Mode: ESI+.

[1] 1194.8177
strong (>30%): 219.1745 [C15H23O+]
medium (5-30%): 1091.1204 1052.2786 779.7234 532.8932 489.5490 487.5104 399.4003 [C29H51+] 249.1001 220.1777 205.1218 [C13H17O2+] 163.1118 [C11H15O+] 149.0596 [C9H9O2+] 107.0492 [C7H7O+]
ID: C73H112NO12+; most likely C73H108O12 as [M+NH4]+. No structure assigned. Retention time: 8.4 min.
Candidates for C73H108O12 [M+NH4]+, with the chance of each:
- Antioxidant 1010, CC(C)(C)c1cc(CCC(=O)OCC(COC(=O)CCc2cc(C(C)(C)C)c(O)c(C(C)(C)C)c2)(COC(=O)CCc2cc(C(C)(C)C)c(O)c(C(C)(C)C)c2)COC(=O)CCc2cc(C(C)(C)C)c(O)c(C(C)(C)C)c2)cc(C(C)(C)C)c1O 30%
- something else 70%

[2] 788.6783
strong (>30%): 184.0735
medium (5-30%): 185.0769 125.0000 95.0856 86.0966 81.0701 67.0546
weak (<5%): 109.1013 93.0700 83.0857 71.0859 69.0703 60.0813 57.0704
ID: Small ions: 95.0856 C7H11+, 86.0966 C5H12N+, 81.0701 C6H9+, 67.0546 C5H7+. No formula scored well. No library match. Retention time: 8.3 min.

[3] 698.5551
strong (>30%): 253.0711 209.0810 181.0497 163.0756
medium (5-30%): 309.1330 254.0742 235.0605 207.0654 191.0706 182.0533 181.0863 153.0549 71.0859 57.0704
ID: Small ions: 153.0549 C8H9O3+, 71.0859 C5H11+, 57.0704 C4H9+. No formula scored well. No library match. Retention time: 7.5 min.

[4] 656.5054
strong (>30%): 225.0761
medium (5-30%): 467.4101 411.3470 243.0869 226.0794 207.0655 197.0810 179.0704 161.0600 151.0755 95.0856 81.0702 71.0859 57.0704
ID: Small ions: 151.0755 C9H11O2+, 95.0856 C7H11+, 81.0702 C6H9+, 71.0859 C5H11+, 57.0704 C4H9+. No formula scored well. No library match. Retention time: 7.8 min.

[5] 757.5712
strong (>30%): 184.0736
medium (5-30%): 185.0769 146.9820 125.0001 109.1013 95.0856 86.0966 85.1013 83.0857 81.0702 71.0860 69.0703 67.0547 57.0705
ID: Small ions: 109.1013 C8H13+, 95.0856 C7H11+, 86.0966 C5H12N+, 85.1013 C6H13+, 83.0857 C6H11+, 81.0702 C6H9+, 71.0860 C5H11+, 69.0703 C5H9+, 67.0547 C5H7+, 57.0705 C4H9+. No formula scored well. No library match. Retention time: 8.2 min.

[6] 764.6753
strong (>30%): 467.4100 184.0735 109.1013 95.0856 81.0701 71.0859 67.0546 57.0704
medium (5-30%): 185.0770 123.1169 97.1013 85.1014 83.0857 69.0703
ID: Small ions: 123.1169 C9H15+, 109.1013 C8H13+, 97.1013 C7H13+, 95.0856 C7H11+, 85.1014 C6H13+, 83.0857 C6H11+, 81.0701 C6H9+, 71.0859 C5H11+, 69.0703 C5H9+, 67.0546 C5H7+, 57.0704 C4H9+. No formula scored well. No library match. Retention time: 8.2 min.

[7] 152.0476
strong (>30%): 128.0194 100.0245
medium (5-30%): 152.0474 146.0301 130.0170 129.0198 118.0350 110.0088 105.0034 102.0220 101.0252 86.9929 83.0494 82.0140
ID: Small ions: 83.0494 C5H7O+. No formula scored well. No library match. Retention time: 9.8 min.

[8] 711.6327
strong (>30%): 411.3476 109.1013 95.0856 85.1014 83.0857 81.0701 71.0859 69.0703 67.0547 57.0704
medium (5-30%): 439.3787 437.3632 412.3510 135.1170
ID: Small ions: 135.1170 C10H15+, 109.1013 C8H13+, 95.0856 C7H11+, 85.1014 C6H13+, 83.0857 C6H11+, 81.0701 C6H9+, 71.0859 C5H11+, 69.0703 C5H9+, 67.0547 C5H7+, 57.0704 C4H9+. No formula scored well. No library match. Retention time: 8.1 min.

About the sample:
Species: Mus musculus
Instrument: Q Exactive
Study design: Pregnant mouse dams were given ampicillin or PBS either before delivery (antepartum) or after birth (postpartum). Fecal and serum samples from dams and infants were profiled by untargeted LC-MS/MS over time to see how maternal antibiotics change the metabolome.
Method: C18 positive mode DDA Q Exactive
Study: Maternal Infant Mouse Antibiotics
Keywords: antibiotics, milk
